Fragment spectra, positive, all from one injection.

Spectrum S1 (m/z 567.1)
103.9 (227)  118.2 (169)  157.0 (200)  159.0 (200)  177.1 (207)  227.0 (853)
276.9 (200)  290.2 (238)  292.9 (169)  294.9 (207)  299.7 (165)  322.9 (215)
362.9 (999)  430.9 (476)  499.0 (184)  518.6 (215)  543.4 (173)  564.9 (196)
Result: Reads as inorganic or metal-containing ion. Observed at 9.4 min.

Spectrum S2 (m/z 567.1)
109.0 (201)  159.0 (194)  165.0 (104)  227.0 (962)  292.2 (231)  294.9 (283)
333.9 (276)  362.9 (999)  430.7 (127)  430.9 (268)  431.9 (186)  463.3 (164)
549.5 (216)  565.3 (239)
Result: Reads as inorganic or metal-containing ion. Observed at 10.0 min.

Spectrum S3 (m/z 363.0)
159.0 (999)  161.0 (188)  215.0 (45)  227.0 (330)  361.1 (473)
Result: Reads as inorganic or metal-containing ion. A better scan would help confirm this. Observed at 10.0 min.

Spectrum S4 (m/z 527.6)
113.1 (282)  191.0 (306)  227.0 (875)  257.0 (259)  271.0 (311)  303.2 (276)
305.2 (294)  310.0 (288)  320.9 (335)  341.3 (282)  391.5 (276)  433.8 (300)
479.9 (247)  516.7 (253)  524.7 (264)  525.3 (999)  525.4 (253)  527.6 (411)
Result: Reads as inorganic or metal-containing ion. Observed at 9.1 min.

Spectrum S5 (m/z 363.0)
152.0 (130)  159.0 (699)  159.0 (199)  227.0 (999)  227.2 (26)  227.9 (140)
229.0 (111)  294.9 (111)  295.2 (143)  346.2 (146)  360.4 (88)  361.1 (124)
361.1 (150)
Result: Reads as inorganic or metal-containing ion. Observed at 9.9 min.

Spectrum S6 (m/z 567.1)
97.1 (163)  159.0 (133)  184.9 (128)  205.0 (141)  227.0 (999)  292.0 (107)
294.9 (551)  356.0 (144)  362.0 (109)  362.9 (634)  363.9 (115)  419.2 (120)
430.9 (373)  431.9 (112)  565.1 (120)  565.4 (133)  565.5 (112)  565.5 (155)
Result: Reads as inorganic or metal-containing ion. Observed at 9.7 min.

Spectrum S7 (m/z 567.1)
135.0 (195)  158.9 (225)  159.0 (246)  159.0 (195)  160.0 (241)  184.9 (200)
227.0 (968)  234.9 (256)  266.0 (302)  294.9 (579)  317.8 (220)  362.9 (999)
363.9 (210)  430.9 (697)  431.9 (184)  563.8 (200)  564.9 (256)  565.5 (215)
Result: Reads as inorganic or metal-containing ion. Observed at 9.3 min.

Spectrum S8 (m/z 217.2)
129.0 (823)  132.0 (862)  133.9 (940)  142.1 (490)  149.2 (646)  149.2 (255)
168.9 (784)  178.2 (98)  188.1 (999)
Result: Tentative composition C14H21N2+. A better scan would help confirm this. Observed at 1.9 min.

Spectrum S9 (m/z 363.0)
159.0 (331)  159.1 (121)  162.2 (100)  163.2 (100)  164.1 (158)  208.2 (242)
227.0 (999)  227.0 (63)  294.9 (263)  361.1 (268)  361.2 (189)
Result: Reads as inorganic or metal-containing ion. Observed at 10.1 min.

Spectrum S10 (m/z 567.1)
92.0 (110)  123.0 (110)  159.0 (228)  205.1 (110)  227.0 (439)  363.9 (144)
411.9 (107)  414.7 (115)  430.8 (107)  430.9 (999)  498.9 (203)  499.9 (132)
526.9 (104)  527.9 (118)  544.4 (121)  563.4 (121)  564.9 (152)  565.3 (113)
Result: Reads as inorganic or metal-containing ion. Observed at 9.1 min.

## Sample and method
Source given for the study: Homo sapiens
MS platform: maXis
Study design: Skin swabs from many body sites of two healthy volunteers were analysed by LC-MS/MS to map the molecular composition of the skin surface in 3D. Beauty products used by the subjects and blanks are also included.
Study: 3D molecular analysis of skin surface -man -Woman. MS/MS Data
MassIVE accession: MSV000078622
